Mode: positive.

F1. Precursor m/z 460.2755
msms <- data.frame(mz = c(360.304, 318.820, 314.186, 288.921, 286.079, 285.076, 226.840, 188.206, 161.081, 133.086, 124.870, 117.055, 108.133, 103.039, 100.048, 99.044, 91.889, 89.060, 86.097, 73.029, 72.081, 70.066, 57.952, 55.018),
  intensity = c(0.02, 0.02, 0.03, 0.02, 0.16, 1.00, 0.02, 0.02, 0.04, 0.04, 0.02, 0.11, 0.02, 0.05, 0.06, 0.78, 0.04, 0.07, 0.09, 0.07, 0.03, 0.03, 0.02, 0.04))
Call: C19H42NO11+; most likely C19H38O11 as [M+NH4]+. No structure assigned. Some main peaks are unassigned, so the spectrum may be mixed. It comes off at 2.6 min.

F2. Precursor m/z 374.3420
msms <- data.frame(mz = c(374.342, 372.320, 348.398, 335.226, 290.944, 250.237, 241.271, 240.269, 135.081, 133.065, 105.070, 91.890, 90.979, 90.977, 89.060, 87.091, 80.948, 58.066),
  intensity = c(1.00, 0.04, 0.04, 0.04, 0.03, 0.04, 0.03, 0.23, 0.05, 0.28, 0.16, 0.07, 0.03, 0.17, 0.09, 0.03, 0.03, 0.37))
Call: Best ion formula, uncertain: C25H44NO+. This spectrum alone may not be enough to confirm it. Confidence 0.61. It comes off at 5.3 min.
Peak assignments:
- 58.066 = C3H8N+
- 105.070 = C8H9+
- 133.065 = C9H9O+
- 135.081 = C9H11O+
- 240.269 = C16H34N+
- 374.342 = C25H44NO+ precursor

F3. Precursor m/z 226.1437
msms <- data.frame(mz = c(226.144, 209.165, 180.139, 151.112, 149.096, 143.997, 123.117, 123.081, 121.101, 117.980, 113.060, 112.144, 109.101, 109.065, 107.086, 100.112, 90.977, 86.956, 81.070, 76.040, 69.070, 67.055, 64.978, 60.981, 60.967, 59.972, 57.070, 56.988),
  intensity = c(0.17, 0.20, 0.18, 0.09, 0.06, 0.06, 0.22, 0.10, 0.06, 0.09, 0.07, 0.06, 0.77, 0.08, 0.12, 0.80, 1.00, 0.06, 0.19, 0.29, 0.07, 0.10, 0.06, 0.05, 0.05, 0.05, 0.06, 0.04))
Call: C12H20NO3+; most likely C12H19NO3 as [M+H]+. No structure assigned. Likely class: Carboxylic acids and derivatives. Confidence 0.75. It comes off at 2.7 min.
Peak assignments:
- 57.070 = C4H9+
- 67.055 = C5H7+
- 69.070 = C5H9+
- 76.040 = C2H6NO2+
- 81.070 = C6H9+
- 100.112 = C6H14N+
- 107.086 = C8H11+
- 109.065 = C7H9O+
- 109.101 = C8H13+
- 113.060 = C6H9O2+
- 121.101 = C9H13+
- 123.081 = C8H11O+
- 123.117 = C9H15+
- 149.096 = C10H13O+
- 151.112 = C10H15O+
- 180.139 = C11H18NO+
- 226.144 = C12H20NO3+ precursor

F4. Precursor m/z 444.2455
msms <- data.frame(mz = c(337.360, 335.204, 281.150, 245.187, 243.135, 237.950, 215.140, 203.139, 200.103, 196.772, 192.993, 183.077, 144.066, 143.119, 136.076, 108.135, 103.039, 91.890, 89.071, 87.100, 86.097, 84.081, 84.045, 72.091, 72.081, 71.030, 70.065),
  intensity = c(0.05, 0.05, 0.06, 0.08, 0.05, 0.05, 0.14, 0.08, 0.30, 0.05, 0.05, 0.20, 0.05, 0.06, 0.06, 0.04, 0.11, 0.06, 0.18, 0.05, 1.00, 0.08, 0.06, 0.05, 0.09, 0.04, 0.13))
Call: Fragments with one fitting formula: 143.119 C7H15N2O+, 136.076 C8H10NO+, 103.039 C4H7O3+, 89.071 C3H9N2O+, 86.097 C5H12N+, 84.081 C5H10N+, 84.045 C4H6NO+, 72.081 C4H10N+, 70.065 C4H8N+. Possible markers: 86.097 (leucine or isoleucine immonium). Formula candidates: C19H34N5O7+, score 0.25. It comes off at 2.5 min.

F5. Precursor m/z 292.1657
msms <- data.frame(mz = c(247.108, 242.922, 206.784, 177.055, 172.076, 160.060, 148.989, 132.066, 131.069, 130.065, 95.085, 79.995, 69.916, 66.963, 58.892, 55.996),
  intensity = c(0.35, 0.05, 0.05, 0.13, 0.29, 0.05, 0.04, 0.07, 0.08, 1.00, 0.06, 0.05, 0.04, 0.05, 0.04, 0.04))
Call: C15H22N3O3+; most likely C15H18N2O3 as [M+NH4]+. No structure assigned. Confidence 0.89. It comes off at 3.0 min.
Peak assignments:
- 95.085 = C7H11+
- 130.065 = C9H8N+
- 132.066 = C5H10NO3+
- 172.076 = C11H10NO+
- 177.055 = C10H9O3+
- 247.108 = C13H15N2O3+

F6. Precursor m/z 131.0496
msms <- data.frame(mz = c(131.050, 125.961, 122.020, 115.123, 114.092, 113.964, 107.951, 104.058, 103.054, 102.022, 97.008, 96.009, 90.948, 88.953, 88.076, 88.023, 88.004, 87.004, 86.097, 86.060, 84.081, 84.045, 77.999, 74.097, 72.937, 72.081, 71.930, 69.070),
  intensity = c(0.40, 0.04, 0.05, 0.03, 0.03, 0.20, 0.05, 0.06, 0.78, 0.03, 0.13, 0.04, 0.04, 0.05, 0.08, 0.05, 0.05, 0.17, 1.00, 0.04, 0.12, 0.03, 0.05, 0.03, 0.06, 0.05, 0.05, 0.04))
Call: Mass differences fit CO to 103.054. Fragments with one fitting formula: 103.054 C8H7+, 84.081 C5H10N+. It comes off at 3.0 min.

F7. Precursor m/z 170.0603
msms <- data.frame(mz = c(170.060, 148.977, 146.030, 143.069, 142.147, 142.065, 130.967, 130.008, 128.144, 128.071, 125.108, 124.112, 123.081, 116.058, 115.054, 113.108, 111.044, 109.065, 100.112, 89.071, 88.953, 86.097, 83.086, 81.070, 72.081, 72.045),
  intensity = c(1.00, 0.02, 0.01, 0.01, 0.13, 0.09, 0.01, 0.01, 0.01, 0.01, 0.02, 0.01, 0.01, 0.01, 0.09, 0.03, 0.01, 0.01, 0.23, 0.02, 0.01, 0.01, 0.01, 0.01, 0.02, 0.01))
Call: Best ion formula, uncertain: C11H8NO+. This scan alone may not settle the call. It comes off at 3.0 min.

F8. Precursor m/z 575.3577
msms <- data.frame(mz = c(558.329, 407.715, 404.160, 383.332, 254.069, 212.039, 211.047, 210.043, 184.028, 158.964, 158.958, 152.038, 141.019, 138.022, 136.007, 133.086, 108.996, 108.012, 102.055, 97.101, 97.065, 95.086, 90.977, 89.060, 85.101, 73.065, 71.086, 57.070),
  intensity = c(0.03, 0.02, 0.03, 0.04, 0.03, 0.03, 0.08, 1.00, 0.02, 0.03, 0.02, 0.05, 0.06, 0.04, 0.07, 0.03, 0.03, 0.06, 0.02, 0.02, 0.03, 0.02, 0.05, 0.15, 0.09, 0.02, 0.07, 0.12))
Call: Fragments with one fitting formula: 141.019 C6H5O4+, 89.060 C4H9O2+, 85.101 C6H13+, 71.086 C5H11+, 57.070 C4H9+. Possible markers: 89.060 (polyethylene glycol unit). It comes off at 5.2 min.

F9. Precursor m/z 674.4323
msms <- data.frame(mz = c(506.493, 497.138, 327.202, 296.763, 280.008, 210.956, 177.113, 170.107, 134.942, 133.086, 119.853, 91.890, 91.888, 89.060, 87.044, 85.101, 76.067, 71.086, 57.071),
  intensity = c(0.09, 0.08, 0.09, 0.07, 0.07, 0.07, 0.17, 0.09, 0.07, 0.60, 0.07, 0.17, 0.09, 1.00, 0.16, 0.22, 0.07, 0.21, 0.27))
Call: Formula candidates: C35H66NO7P2+, score 0.51. If right, neutral C35H65NO7P2, [M+H]+. Under C35H66NO7P2+: peaks explained: 506.493 C33H64NO2+, 210.956 C4H5O6P2+, 87.044 C4H7O2+, 85.101 C6H13+, 71.086 C5H11+, 57.071 C4H9+. It comes off at 5.1 min.

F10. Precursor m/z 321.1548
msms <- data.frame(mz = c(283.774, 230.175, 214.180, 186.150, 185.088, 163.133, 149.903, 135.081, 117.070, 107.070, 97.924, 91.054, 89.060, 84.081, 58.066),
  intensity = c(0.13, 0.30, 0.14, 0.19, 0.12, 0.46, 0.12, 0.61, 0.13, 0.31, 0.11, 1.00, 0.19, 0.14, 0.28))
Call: Fragments with one fitting formula: 163.133 C8H19O3+, 117.070 C9H9+, 107.070 C4H11O3+, 91.054 C7H7+, 89.060 C4H9O2+, 84.081 C5H10N+, 58.066 C3H8N+. Possible markers: 91.054 (benzyl or tropylium), 89.060 (polyethylene glycol unit). It comes off at 2.7 min.

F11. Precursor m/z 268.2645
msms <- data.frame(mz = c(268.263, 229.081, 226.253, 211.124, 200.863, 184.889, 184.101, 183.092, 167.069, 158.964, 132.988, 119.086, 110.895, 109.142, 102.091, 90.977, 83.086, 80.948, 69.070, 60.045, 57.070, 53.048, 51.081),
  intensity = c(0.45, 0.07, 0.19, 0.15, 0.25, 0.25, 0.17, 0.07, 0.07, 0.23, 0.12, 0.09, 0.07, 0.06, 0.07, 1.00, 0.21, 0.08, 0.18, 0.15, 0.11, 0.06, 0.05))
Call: Best ion formula, uncertain: C17H34NO+. This scan alone may not settle the call. Some main peaks are unassigned, so the spectrum may be mixed. It comes off at 7.2 min.

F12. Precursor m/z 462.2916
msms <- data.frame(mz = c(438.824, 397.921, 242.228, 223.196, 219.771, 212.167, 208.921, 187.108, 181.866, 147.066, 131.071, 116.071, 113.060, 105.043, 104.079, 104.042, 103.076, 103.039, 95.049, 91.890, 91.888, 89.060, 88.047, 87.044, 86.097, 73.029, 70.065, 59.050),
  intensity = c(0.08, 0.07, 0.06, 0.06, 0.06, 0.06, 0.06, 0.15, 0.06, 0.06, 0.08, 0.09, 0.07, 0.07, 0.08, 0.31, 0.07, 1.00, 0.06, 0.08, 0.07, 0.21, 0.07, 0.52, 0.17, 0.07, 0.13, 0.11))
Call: Best ion formula, uncertain: C19H44NO11+. This spectrum alone may not be enough to confirm it. Confidence 0.55. It comes off at 2.6 min.
Peak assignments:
- 59.050 = C3H7O+
- 73.029 = C3H5O2+
- 87.044 = C4H7O2+
- 89.060 = C4H9O2+
- 95.049 = C6H7O+
- 103.039 = C4H7O3+
- 103.076 = C5H11O2+
- 113.060 = C6H9O2+
- 131.071 = C6H11O3+
- 147.066 = C6H11O4+

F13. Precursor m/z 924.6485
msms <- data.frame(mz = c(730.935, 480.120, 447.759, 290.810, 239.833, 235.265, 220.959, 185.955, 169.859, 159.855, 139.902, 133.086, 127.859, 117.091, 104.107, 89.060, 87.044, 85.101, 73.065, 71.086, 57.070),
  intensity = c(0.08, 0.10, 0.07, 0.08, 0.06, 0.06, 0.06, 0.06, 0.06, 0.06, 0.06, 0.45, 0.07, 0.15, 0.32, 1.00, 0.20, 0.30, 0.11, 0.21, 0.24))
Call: Fragments with one fitting formula: 133.086 C6H13O3+, 117.091 C6H13O2+, 104.107 C5H14NO+, 89.060 C4H9O2+, 87.044 C4H7O2+, 85.101 C6H13+, 73.065 C4H9O+, 71.086 C5H11+, 57.070 C4H9+. Possible markers: 133.086 (polyethylene glycol unit), 104.107 (choline), 89.060 (polyethylene glycol unit). It comes off at 5.2 min.

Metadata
Source: Mus musculus
Instrument: Q Exactive
Material: feces
Treatment: mono-colonized with Clostridium sporogenes
Project: Mono-Colonized GF Reporter Mice
